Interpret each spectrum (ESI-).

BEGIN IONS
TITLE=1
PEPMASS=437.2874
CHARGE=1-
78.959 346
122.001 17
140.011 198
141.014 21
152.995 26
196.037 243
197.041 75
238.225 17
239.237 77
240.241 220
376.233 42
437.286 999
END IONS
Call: Composition C21H43NO6P-; not identified further. Class: Glycerophospholipids. What was isolated is the M+1 isotope of that ion. Estimated probability 0.98. tR 11.4 min. CE 35.

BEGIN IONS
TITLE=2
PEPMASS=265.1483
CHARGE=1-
78.958 201
79.957 30
96.959 999 HO4S- loss of C12H24
265.146 989 C12H25O4S- precursor
END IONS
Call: [M-H]- of C12H26O4S; probably Dodecyl sulfate, CCCCCCCCCCCCOS(=O)(=O)O or a near isomer. Class: Organic sulfuric acids and derivatives. Estimated probability 0.90. tR 11.4 min. CE 35.
Structure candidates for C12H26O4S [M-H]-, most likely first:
  Dodecyl sulfate, CCCCCCCCCCCCOS(=O)(=O)O 0.90
  not listed 0.10

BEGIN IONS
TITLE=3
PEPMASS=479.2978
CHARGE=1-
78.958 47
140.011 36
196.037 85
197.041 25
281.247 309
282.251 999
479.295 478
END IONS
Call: Composition C23H45NO7P-; not identified further. What was isolated is the M+1 isotope of that ion. tR 11.4 min. CE 35.

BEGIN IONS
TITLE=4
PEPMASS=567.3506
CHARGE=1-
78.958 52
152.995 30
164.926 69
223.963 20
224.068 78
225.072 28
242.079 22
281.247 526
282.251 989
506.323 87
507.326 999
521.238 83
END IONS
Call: Composition C27H53NO9P-; not identified further. What was isolated is the M+1 isotope of that ion. tR 11.4 min. CE 35.

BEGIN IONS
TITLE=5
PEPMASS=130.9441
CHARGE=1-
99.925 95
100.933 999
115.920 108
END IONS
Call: Reads as inorganic or metal-containing ion. Estimated probability 0.80. tR 11.4 min. CE 35.

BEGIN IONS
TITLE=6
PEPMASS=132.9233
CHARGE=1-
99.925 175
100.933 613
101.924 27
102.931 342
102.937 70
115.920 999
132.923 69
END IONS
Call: Reads as inorganic or metal-containing ion. Estimated probability 0.80. tR 11.4 min. CE 35.

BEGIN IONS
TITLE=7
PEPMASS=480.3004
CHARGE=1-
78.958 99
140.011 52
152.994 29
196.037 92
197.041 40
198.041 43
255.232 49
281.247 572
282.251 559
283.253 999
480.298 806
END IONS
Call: A weak lead: LPE 18:1, C23H46NO7P, [M-H]-. What was isolated is the M+2 isotope of that ion. Estimated probability 0.51. tR 11.4 min. CE 35.

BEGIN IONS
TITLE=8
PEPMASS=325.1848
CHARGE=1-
170.003 12
183.011 334 C8H7O3S- loss of C10H22
184.019 43 C8H8O3S-•
197.027 19 C9H9O3S- loss of C9H20
325.183 999 C18H29O3S- precursor
END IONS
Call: Tentatively 4-dodecan-6-ylbenzenesulfonic acid, CCCCCCC(CCCCC)c1ccc(S(=O)(=O)O)cc1 or a related isomer (C18H30O3S, [M-H]-). Estimated probability 0.52. tR 11.4 min. CE 35.
Structure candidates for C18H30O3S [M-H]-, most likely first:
  4-dodecan-3-ylbenzenesulfonic acid, CCCCCCCCCC(CC)c1ccc(S(=O)(=O)O)cc1 0.30
  4-dodecan-2-ylbenzenesulfonic acid, CCCCCCCCCCC(C)c1ccc(S(=O)(=O)O)cc1 0.09
  4-dodecan-6-ylbenzenesulfonic acid, CCCCCCC(CCCCC)c1ccc(S(=O)(=O)O)cc1 0.03
  4-(4,6,8-trimethylnonan-3-yl)benzenesulfonic acid, CCC(c1ccc(S(=O)(=O)O)cc1)C(C)CC(C)CC(C)C 0.03
  not listed 0.55

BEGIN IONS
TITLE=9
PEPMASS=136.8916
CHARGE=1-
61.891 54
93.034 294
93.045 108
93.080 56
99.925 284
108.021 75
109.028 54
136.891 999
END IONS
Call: Reads as inorganic or metal-containing ion. A better scan would help confirm this. Estimated probability 0.78. tR 11.4 min. CE 35.

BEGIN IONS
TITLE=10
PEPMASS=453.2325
78.958 38
96.959 554 HO4S-
100.933 61
112.985 12
152.995 51
196.037 43
197.041 12
225.221 14
255.232 175 C16H31O2- loss of C8H6O4S
256.235 517
453.230 999 C24H37O6S- precursor
END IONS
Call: Ion C24H37O6S-, likely [M-H]- of C24H38O6S; structure open. Estimated probability 0.83. tR 11.4 min. CE 35.
Structure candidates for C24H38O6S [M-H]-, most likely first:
  CC(=O)CC(C)C1CCC2C3CC(O)C4CC(OS(=O)(=O)O)CCC4(C)C3=CCC12C 0.12
  CC(C=CC(=O)O)C1CCC2C3CCC4CC(OS(=O)(=O)O)CCC4(C)C3CCC12C (in silico) 0.09
  CC(CCC(=O)O)C1CCC2C3C4CC5CC(CCC5(C)C3CCC12C)OS(=O)(=O)O4 0.07
  not listed 0.72

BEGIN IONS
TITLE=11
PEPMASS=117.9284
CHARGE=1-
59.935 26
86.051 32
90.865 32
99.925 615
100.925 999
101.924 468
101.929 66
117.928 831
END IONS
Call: Reads as inorganic or metal-containing ion. A better scan would help confirm this. Estimated probability 0.77. tR 11.4 min. CE 35.

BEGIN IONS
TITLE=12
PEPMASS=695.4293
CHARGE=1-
100.933 103
101.933 25
130.943 32
205.159 65 C14H21O- (*c1cc(C(C)(C)C)c(O)c(C(C)(C)C)c1)
233.190 36
277.180 999 C17H25O3- (*OC(=O)CCc1cc(C(C)(C)C)c(O)c(C(C)(C)C)c1)
417.238 250 C23H33N2O5-
695.425 402 C40H59N2O8- precursor
END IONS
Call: Likely Antioxidant 697, CC(C)(C)c1cc(CCC(=O)OCCNC(=O)C(=O)NCCOC(=O)CCc2cc(C(C)(C)C)c(O)c(C(C)(C)C)c2)cc(C(C)(C)C)c1O (C40H60N2O8, [M-H]-). Class: Carboxylic acids and derivatives. Estimated probability 0.77. tR 11.4 min. CE 35.
Structure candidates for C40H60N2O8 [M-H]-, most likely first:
  Antioxidant 697, CC(C)(C)c1cc(CCC(=O)OCCNC(=O)C(=O)NCCOC(=O)CCc2cc(C(C)(C)C)c(O)c(C(C)(C)C)c2)cc(C(C)(C)C)c1O 0.77
  not listed 0.23

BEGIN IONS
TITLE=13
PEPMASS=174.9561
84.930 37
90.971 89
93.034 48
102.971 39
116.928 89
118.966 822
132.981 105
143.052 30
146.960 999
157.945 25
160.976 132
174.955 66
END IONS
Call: Likely calcium adduct ion: CaC3H3O6-. Estimated probability 0.89. tR 11.4 min. CE 35.

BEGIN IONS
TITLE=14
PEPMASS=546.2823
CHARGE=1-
78.958 26
140.011 24
196.037 89
281.247 999 C18H33O2-
478.292 579 C23H45NO7P- loss of CHNaO2
546.279 35 C24H46NNaO9P- precursor
END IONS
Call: A weak lead: LPE 18:1, C23H46NO7P, [M-H+HCOONa]-. This ion alone may not settle the call. Estimated probability 0.52. tR 11.4 min. CE 35.

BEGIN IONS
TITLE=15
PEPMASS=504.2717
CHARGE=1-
78.958 178 O3P-
140.011 141
196.037 239
239.237 188 C16H31O-
375.229 40
436.282 999 C21H43NO6P- loss of CHNaO2
504.269 39 C22H44NNaO8P- precursor
END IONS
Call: Probably LPE O-16:1, C21H44NO6P, as [M-H+HCOONa]-. This ion alone may not settle the call. Estimated probability 0.86. tR 11.4 min. CE 35.

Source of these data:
Sample origin: Homo sapiens
Instrument: Thermo Fusion Tribrid Orbitrap
Clinical group: non-IBD control
Treatment: none (non-IBD control)
Material: colon biopsy
Sample: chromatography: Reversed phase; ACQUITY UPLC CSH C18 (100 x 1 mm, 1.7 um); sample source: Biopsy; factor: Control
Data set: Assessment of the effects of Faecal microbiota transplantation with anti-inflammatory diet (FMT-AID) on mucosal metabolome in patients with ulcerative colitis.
